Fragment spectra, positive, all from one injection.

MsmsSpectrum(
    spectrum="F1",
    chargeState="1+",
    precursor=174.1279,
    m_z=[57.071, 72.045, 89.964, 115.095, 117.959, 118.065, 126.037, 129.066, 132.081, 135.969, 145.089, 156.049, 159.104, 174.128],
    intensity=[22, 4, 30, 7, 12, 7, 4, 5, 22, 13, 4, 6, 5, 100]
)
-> The ion is C12H16N+. tR 71 s.

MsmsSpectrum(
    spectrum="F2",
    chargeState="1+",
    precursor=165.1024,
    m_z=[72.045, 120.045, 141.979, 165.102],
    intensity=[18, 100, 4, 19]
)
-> [M+H]+ of C9H12N2O; best candidate, uncertain: 4-amino-N,N-dimethylbenzamide, CN(C)C(=O)c1ccc(N)cc1. tR 76 s.
Annotated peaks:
- 72.045 = C3H6NO+ loss of C6H7N
- 120.045 = C7H6NO+ loss of C2H7N
- 165.102 = precursor
Chance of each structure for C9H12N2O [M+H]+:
- 4-amino-N,N-dimethylbenzamide, CN(C)C(=O)c1ccc(N)cc1: 0.54
- not listed: 0.46

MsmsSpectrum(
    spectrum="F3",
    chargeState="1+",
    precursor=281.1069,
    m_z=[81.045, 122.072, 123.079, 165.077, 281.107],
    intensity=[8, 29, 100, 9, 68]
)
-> [M+H]+ of C12H16N4O2S; best candidate, uncertain: Cc1ncc(Cn2c(C)c(CCO)sc2=O)c(N)n1. tR 74 s.
Annotated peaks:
- 81.045 = C4H5N2+
- 122.072 = C6H8N3+ loss of C6H9NO2S
- 123.079 = C6H9N3+•
- 165.077 = C7H9N4O+ loss of C5H8OS
- 281.107 = precursor
Chance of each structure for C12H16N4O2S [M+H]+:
- Cc1ncc(Cn2c(C)c(CCO)sc2=O)c(N)n1: 0.66
- not listed: 0.34

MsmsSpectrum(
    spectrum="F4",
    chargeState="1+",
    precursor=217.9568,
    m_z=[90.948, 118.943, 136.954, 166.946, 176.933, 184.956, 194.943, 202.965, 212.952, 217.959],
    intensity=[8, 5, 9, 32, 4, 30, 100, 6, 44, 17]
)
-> Likely inorganic or metal-containing ion. tR 79 s.

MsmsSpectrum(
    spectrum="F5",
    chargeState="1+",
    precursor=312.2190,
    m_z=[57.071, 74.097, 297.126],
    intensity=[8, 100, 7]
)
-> Small ions: 74.097 C4H12N+. tR 75 s.

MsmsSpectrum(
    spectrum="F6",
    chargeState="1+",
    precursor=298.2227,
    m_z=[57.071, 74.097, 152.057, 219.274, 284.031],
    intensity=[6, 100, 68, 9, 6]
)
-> Small ions: 74.097 C4H12N+, 57.071 C4H9+. tR 69 s.

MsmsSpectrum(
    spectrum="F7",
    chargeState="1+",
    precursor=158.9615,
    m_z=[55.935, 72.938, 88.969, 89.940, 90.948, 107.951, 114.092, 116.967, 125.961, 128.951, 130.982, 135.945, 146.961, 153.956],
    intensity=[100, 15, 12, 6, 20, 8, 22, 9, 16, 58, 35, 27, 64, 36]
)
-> Likely inorganic or metal-containing ion. tR 71 s.

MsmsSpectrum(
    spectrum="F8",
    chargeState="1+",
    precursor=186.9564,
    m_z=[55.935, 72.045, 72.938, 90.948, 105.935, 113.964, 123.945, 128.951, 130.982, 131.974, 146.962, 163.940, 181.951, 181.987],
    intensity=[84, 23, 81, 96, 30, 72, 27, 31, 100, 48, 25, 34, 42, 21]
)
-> Likely inorganic or metal-containing ion. tR 78 s.

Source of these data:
MS platform: Q Exactive HF
Preparation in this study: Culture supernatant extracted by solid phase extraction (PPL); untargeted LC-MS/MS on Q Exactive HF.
Sample metadata: material: culture supernatant; extract: solid phase extraction (PPL)
Study: Iron Oxidizing Bacteria Exo-Metabolomics
